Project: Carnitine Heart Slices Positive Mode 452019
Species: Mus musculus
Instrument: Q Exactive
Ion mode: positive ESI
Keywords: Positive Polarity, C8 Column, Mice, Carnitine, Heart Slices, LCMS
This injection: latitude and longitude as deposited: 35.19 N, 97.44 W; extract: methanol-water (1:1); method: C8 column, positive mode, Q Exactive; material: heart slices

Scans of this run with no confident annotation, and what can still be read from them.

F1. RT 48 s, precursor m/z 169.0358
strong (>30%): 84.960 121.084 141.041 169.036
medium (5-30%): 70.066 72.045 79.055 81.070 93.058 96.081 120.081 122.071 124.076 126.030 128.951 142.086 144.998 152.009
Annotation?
Composition C5H5N4O3+; not identified further. Some main peaks are unassigned, so the spectrum may be mixed.

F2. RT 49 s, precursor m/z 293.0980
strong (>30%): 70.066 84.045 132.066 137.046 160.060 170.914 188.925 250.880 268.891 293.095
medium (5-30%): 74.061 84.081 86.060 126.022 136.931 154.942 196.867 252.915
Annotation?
Tentatively EDTA, O=C(O)CN(CCN(CC(=O)O)CC(=O)O)CC(=O)O (C10H16N2O8, [M+H]+). Likely class: Carboxylic acids and derivatives. Confidence 0.57.
Candidates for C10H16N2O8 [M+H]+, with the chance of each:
- EDTA, O=C(O)CN(CCN(CC(=O)O)CC(=O)O)CC(=O)O (57%)
- O=COCN(CCN(COC=O)CC(=O)O)CC(=O)O (5%)
- O=CC(O)N(CCN(CC(=O)O)CC(=O)O)CC(=O)O (4%)
- CC(=O)ON(CCN(CC(=O)O)CC(=O)O)CC(=O)O (4%)
- other (30%)
Peaks:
- m/z 70.066 C4H8N+
- m/z 74.061 C3H8NO+
- m/z 84.045 C4H6NO+
- m/z 84.081 C5H10N+
- m/z 86.060 C4H8NO+
- m/z 132.066 C5H10NO3+
- m/z 160.060 C6H10NO4+
- m/z 293.095 C10H17N2O8+ (precursor)

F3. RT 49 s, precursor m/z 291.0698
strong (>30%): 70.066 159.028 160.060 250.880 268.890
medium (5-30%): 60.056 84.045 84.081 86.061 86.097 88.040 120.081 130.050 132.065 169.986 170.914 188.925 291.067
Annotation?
[M+Na]+ of C10H12N4O5, probably Inosine, O=c1nc[nH]c2c1ncn2C1OC(CO)C(O)C1O. Confidence 0.77.
Candidates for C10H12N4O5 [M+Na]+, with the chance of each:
- Inosine, O=c1nc[nH]c2c1ncn2C1OC(CO)C(O)C1O (77%)
- other (23%)
Peaks:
- m/z 70.066 C4H8N+
- m/z 84.045 C4H6NO+
- m/z 84.081 C5H10N+
- m/z 86.061 C4H8NO+
- m/z 88.040 C3H6NO2+
- m/z 120.081 C8H10N+
- m/z 130.050 C5H8NO3+
- m/z 132.065 C5H10NO3+
- m/z 159.028 C5H4N4NaO+
- m/z 160.060 C6H10NO4+

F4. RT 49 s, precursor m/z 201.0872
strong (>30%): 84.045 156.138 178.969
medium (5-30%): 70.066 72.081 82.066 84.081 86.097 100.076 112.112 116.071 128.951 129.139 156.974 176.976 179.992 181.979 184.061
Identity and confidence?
Ion formula probably C8H13N2O4+. The call may need more than this one scan.

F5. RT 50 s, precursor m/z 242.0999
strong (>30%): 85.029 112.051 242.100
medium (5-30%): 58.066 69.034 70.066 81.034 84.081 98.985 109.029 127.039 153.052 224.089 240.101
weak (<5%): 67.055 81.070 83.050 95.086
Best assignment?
Ion formula probably C9H17NNaO5+. This scan alone may not settle the call. Confidence 0.68.
Candidates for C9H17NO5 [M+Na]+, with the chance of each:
- pantothenic acid, CC(C)(CO)C(O)C(=O)NCCC(=O)O (15%)
- other (85%)
Peaks:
- m/z 58.066 C3H8N+
- m/z 67.055 C5H7+
- m/z 69.034 C4H5O+
- m/z 70.066 C4H8N+
- m/z 81.034 C5H5O+
- m/z 81.070 C6H9+
- m/z 83.050 C5H7O+
- m/z 84.081 C5H10N+
- m/z 85.029 C4H5O2+
- m/z 95.086 C7H11+
- m/z 109.029 C6H5O2+
- m/z 127.039 C6H7O3+
- m/z 153.052 C6H10NaO3+ (loss of C3H7NO2)
- m/z 224.089 C9H15NNaO4+ (loss of H2O)
- m/z 242.100 C9H17NNaO5+ (precursor)

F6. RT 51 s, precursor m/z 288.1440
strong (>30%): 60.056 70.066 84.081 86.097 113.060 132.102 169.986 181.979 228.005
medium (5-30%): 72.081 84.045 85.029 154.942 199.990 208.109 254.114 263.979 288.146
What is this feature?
Ion formula probably C13H22NO6+. The call may need more than this one scan. Confidence 0.63.
Peaks:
- m/z 85.029 C4H5O2+
- m/z 113.060 C6H9O2+
- m/z 208.109 C12H16O3+•
- m/z 288.146 C13H22NO6+ (precursor)

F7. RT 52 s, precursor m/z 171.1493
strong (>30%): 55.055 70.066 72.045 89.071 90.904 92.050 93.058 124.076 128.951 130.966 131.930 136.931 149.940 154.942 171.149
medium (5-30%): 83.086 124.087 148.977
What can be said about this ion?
Ion formula probably C9H19N2O+.

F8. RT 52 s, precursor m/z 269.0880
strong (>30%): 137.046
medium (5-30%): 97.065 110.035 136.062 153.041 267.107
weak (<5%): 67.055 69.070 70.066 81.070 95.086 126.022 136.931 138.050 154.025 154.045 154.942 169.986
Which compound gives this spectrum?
Tentatively Inosine, O=c1nc[nH]c2c1ncn2C1OC(CO)C(O)C1O or a related isomer (C10H12N4O5, [M+H]+). Confidence 0.64.
Candidates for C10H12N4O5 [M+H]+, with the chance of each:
- Inosine, O=c1nc[nH]c2c1ncn2C1OC(CO)C(O)C1O (43%)
- Allopurinol riboside, OCC1OC(n2ncc3c(O)ncnc32)C(O)C1O (21%)
- other (36%)
Peaks:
- m/z 69.070 C5H9+
- m/z 97.065 C6H9O+
- m/z 110.035 C4H4N3O+
- m/z 136.062 C4H10NO4+
- m/z 137.046 C5H5N4O+
- m/z 153.041 C5H5N4O2+

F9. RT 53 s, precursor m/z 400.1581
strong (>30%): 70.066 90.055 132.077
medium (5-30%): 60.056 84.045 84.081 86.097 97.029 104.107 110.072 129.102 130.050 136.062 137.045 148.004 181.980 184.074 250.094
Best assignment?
Low-mass fragments fit 130.050 C5H8NO3+, 104.107 C5H14NO+, 97.029 C5H5O2+, 90.055 C3H8NO2+, 86.097 C5H12N+, 84.081 C5H10N+, 84.045 C4H6NO+, 70.066 C4H8N+. Often a marker: 104.107 (choline), 84.081 (lysine or pipecolate immonium), 70.066 (proline immonium); isomers are possible.

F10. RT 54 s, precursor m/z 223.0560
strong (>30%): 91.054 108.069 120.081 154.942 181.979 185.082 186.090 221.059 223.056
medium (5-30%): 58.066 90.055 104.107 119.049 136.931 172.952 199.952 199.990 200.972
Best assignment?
Low-mass fragments fit 91.054 C7H7+, 90.055 C3H8NO2+, 58.066 C3H8N+. Often a marker: 91.054 (benzyl or tropylium); isomers are possible.

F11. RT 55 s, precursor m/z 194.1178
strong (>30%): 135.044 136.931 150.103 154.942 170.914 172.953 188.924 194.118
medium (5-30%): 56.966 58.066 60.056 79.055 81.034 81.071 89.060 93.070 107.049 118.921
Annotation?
Likely formula C11H15NO2 ([M+H]+, ion C11H16NO2+).

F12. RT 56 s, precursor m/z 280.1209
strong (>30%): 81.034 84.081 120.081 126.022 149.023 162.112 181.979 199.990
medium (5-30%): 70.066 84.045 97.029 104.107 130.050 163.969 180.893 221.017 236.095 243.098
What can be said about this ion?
Low-mass fragments fit 130.050 C5H8NO3+, 120.081 C8H10N+, 104.107 C5H14NO+, 84.081 C5H10N+, 84.045 C4H6NO+, 81.034 C5H5O+, 70.066 C4H8N+. Often a marker: 120.081 (phenylalanine immonium), 104.107 (choline), 84.081 (lysine or pipecolate immonium); isomers are possible.

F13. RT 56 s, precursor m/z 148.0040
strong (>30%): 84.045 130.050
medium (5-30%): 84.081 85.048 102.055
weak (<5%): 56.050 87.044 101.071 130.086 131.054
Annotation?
Composition C2H7NNaO3S+; not identified further. Another ion of the same compound would help confirm this. Some main peaks are unassigned, so the spectrum may be mixed.

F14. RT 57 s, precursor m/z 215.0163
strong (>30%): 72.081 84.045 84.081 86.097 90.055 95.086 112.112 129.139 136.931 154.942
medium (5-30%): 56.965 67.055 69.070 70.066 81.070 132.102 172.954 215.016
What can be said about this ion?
No confident match or formula.

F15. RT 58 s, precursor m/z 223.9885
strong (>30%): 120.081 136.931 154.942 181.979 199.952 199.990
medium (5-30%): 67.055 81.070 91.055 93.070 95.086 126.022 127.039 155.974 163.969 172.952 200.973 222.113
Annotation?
Reads as inorganic or metal-containing ion. This scan alone may not settle the call. Confidence 0.78.

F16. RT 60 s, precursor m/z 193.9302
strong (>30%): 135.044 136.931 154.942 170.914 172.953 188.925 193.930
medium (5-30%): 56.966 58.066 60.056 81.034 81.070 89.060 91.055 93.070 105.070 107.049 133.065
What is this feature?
Not annotated.

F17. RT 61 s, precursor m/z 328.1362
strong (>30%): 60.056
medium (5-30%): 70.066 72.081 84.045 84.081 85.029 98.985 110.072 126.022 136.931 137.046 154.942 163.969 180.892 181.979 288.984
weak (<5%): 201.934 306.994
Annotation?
Ion formula probably C13H23NNaO7+. Another ion of the same compound would help confirm this. Confidence 0.54.
Peaks:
- m/z 70.066 C4H8N+
- m/z 72.081 C4H10N+
- m/z 84.045 C4H6NO+
- m/z 84.081 C5H10N+
- m/z 85.029 C4H5O2+

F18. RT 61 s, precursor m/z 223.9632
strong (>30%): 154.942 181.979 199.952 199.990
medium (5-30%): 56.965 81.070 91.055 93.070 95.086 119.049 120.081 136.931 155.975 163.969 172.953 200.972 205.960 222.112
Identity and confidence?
No annotation.

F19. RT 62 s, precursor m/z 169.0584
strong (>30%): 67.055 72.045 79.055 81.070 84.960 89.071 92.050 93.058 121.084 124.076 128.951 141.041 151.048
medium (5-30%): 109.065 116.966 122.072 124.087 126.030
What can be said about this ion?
Composition C5H10N2NaO3+; not identified further. Another ion of the same compound would help confirm this. Some main peaks are unassigned, so the spectrum may be mixed.

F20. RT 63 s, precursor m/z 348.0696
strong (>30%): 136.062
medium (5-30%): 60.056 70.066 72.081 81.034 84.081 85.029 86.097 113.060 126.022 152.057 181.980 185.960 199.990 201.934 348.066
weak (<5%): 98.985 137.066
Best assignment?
Tentatively adenosine 5'-monophosphate, Nc1ncnc2c1ncn2C1OC(COP(=O)(O)O)C(O)C1O (C10H14N5O7P, [M+H]+). Likely class: Purine nucleotides. Confidence 0.61.
Candidates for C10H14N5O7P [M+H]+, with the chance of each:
- adenosine 5'-monophosphate, Nc1ncnc2c1ncn2C1OC(COP(=O)(O)O)C(O)C1O (61%)
- 2'-Adenylic acid, Nc1ncnc2c1ncn2C1OC(CO)C(O)C1OP(=O)(O)O (6%)
- 3'-AMP, Nc1ncnc2c1ncn2C1OC(CO)C(OP(=O)(O)O)C1O (5%)
- other (28%)
Peaks:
- m/z 70.066 C4H8N+
- m/z 72.081 C4H10N+
- m/z 81.034 C5H5O+
- m/z 84.081 C5H10N+
- m/z 85.029 C4H5O2+
- m/z 86.097 C5H12N+
- m/z 98.985 H4O4P+
- m/z 113.060 C6H9O2+

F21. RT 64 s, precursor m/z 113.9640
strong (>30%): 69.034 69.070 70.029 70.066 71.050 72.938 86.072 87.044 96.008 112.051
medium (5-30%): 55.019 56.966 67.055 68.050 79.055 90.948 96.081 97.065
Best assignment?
Not annotated.

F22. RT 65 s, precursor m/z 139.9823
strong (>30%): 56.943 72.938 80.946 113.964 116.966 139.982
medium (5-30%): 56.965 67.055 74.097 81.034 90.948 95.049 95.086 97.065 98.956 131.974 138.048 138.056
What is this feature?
Reads as inorganic or metal-containing ion. Confidence 0.80.

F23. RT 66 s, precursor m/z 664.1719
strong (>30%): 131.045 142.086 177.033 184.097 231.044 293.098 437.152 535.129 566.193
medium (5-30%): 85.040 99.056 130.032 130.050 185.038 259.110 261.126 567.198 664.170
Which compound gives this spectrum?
Low-mass fragments fit 130.050 C5H8NO3+, 99.056 C4H7N2O+, 85.040 C3H5N2O+.

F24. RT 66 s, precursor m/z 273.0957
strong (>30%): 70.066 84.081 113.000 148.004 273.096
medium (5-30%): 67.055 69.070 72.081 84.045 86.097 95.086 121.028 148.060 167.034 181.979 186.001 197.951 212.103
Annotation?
Ion formula probably C11H14N4NaO3+. Another ion of the same compound would help confirm this. Confidence 0.66.
Peaks:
- m/z 67.055 C5H7+
- m/z 69.070 C5H9+
- m/z 70.066 C4H8N+
- m/z 72.081 C4H10N+
- m/z 84.045 C4H6NO+
- m/z 84.081 C5H10N+
- m/z 86.097 C5H12N+
- m/z 95.086 C7H11+
- m/z 121.028 C7H5O2+
- m/z 167.034 C7H4N4Na+
- m/z 273.096 C11H14N4NaO3+ (precursor)

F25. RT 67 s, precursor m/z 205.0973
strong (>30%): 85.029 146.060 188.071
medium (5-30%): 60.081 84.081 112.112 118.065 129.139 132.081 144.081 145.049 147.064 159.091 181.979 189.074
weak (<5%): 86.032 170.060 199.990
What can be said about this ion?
[M+H]+ of C11H12N2O2, probably Tryptophan, NC(Cc1c[nH]c2ccccc12)C(=O)O. Likely class: Indoles and derivatives. Confidence 0.82.
Candidates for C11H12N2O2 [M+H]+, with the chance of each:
- Tryptophan, NC(Cc1c[nH]c2ccccc12)C(=O)O (82%)
- other (18%)
Peaks:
- m/z 84.081 C5H10N+
- m/z 85.029 C4H5O2+
- m/z 118.065 C8H8N+ (piece *c1c[nH]c2ccccc12)
- m/z 132.081 C9H10N+ (piece *Cc1c[nH]c2ccccc12)
- m/z 144.081 C10H10N+ (loss of CH3NO2)
- m/z 146.060 C9H8NO+ (loss of C2H5NO)
- m/z 159.091 C10H11N2+ tryptophan immonium
- m/z 170.060 C11H8NO+ (loss of H2O + NH3)
- m/z 188.071 C11H10NO2+ (loss of NH3)
